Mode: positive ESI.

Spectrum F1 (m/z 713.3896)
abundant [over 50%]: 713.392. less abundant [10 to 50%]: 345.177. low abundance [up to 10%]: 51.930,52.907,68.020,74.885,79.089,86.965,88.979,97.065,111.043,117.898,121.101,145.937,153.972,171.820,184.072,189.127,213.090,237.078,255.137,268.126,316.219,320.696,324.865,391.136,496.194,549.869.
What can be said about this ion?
Ion formula probably C31H62NaO16+. Another ion of the same compound would help confirm this. tR 328 s.

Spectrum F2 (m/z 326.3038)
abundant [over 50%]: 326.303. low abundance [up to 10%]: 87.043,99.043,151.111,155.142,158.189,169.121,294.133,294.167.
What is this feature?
Ion formula probably C20H40NO2+. tR 388 s.
Peaks:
  87.043 C4H7O2+
  99.043 C5H7O2+
  151.111 C10H15O+
  155.142 C10H19O+
  158.189 C10H24N+
  169.121 C10H17O2+
  326.303 C20H40NO2+ precursor

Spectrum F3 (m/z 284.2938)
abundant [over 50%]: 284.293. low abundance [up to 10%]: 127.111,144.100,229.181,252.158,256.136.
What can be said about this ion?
Ion formula probably C18H38NO+. tR 402 s.

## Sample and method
Source given for the study: environmental samples
MS platform: LTQ Orbitrap Elite
Material: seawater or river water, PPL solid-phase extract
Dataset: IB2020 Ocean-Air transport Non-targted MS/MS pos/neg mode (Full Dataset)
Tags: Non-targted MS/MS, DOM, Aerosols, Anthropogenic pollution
